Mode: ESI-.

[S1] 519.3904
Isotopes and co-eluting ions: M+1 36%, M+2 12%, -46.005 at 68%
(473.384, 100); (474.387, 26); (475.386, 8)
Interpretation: Best ion formula, uncertain: C28H55O8-. Retention time: 579 s.
Assigned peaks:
473.384: C27H53O6- (loss of CH2O2)

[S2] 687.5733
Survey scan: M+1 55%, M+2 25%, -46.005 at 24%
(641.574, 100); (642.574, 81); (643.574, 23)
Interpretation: Reads as inorganic or metal-containing ion. Retention time: 577 s.

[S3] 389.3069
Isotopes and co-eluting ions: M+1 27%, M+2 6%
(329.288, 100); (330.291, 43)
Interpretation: The ion is C25H41O3-. A better scan would help confirm this. Retention time: 594 s.

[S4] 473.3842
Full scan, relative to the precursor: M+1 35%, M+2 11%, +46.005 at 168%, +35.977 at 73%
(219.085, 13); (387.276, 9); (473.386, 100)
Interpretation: Best ion formula, uncertain: C27H53O6-. This ion alone may not settle the call. Retention time: 598 s.

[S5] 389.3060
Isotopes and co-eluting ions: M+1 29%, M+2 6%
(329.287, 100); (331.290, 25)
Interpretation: The ion is C25H41O3-. A better scan would help confirm this. Retention time: 590 s.

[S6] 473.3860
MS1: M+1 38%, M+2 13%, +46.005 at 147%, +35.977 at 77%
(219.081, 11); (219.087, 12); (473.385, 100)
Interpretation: Best ion formula, uncertain: C27H53O6-. This ion alone may not settle the call. Retention time: 578 s.
Assigned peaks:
219.087: C9H15O6-
473.385: precursor

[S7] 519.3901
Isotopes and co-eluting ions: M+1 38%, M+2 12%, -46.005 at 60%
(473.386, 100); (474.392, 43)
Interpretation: Best ion formula, uncertain: C28H55O8-. Retention time: 600 s.
Assigned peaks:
473.386: C27H53O6- (loss of CH2O2)

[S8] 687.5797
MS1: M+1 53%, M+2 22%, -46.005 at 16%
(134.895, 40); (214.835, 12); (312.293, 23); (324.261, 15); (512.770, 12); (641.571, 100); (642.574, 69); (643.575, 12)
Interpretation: Reads as inorganic or metal-containing ion. Retention time: 603 s.

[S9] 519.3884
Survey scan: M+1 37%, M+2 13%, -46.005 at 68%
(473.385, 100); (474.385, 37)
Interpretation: Best ion formula, uncertain: C28H55O8-. Retention time: 576 s.
Assigned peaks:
473.385: C27H53O6- (loss of CH2O2)

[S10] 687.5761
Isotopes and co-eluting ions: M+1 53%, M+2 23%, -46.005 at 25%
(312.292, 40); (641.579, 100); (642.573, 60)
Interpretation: Reads as inorganic or metal-containing ion. Retention time: 575 s.

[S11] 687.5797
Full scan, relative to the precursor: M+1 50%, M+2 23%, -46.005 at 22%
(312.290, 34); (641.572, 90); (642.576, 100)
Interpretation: Best ion formula, uncertain: C40H79O8-. A better scan would help confirm this. Retention time: 581 s.

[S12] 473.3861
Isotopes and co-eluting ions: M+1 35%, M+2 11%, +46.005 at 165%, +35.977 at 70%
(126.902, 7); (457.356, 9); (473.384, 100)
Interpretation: Best ion formula, uncertain: C27H53O6-. This ion alone may not settle the call. Retention time: 602 s.

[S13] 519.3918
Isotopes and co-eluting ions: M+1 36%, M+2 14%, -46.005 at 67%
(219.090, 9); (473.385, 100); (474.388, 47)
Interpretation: The ion is C28H55O8-. A better scan would help confirm this. Retention time: 582 s.
Assigned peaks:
473.385: C27H53O6- (loss of CH2O2)

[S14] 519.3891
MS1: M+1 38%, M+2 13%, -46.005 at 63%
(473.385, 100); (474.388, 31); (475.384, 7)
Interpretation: Best ion formula, uncertain: C28H55O8-. Retention time: 589 s.
Assigned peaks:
473.385: C27H53O6- (loss of CH2O2)

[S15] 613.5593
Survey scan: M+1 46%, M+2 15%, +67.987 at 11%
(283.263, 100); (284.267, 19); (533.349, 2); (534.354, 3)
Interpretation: Ranked ion formulas (unconfirmed): C41H73O3- (score 0.34, explains 53%). Retention time: 597 s.

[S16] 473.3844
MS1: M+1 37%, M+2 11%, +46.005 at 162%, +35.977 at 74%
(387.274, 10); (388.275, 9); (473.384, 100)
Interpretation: Best ion formula, uncertain: C27H53O6-. This ion alone may not settle the call. Retention time: 587 s.

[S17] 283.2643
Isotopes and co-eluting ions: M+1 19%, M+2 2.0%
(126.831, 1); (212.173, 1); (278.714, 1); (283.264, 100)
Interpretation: The ion is C18H35O2-. Retention time: 597 s.

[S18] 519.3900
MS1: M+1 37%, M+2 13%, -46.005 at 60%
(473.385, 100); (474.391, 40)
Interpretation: Best ion formula, uncertain: C28H55O8-. Retention time: 592 s.
Assigned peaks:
473.385: C27H53O6- (loss of CH2O2)

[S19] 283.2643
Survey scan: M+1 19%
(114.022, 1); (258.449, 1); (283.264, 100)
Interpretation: The ion is C18H35O2-. A better scan would help confirm this. Retention time: 596 s.

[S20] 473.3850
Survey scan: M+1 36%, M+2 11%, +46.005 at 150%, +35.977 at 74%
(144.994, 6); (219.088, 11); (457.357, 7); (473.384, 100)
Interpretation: Best ion formula, uncertain: C27H53O6-. This ion alone may not settle the call. Retention time: 583 s.

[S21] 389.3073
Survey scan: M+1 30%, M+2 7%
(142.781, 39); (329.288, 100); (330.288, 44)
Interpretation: The ion is C25H41O3-. A better scan would help confirm this. Much of the strong signal is not assigned to this ion. Retention time: 600 s.

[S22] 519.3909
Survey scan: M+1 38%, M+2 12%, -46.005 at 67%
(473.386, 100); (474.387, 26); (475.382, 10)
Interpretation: Best ion formula, uncertain: C28H55O8-. Retention time: 584 s.
Assigned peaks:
473.386: C27H53O6- (loss of CH2O2)

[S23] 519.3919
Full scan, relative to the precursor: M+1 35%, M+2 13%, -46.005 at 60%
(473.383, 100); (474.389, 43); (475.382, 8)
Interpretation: Best ion formula, uncertain: C28H55O8-. Retention time: 598 s.
Assigned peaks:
473.383: C27H53O6- (loss of CH2O2)

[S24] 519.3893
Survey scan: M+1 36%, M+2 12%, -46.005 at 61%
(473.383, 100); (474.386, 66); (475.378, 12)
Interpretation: The ion is C28H55O8-. A better scan would help confirm this. Retention time: 602 s.
Assigned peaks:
473.383: C27H53O6- (loss of CH2O2)

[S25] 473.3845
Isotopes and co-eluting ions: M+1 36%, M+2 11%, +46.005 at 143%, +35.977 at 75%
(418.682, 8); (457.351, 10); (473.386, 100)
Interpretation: Best ion formula, uncertain: C27H53O6-. This ion alone may not settle the call. Retention time: 575 s.

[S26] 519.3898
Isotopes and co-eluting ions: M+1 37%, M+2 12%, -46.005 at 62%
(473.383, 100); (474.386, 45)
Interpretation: Best ion formula, uncertain: C28H55O8-. Retention time: 587 s.
Assigned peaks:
473.383: C27H53O6- (loss of CH2O2)

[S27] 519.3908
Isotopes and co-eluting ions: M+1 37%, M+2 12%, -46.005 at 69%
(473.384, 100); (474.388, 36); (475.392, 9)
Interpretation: Best ion formula, uncertain: C28H55O8-. Retention time: 581 s.
Assigned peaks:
473.384: C27H53O6- (loss of CH2O2)

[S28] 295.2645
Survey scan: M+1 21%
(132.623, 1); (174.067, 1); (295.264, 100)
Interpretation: Best ion formula, uncertain: C19H35O2-. A better scan would help confirm this. Retention time: 582 s.

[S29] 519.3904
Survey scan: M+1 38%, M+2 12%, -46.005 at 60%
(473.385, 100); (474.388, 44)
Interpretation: Best ion formula, uncertain: C28H55O8-. Retention time: 591 s.
Assigned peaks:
473.385: C27H53O6- (loss of CH2O2)

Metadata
Acquired on: Bruker timsTOF
Run type: blank
Title: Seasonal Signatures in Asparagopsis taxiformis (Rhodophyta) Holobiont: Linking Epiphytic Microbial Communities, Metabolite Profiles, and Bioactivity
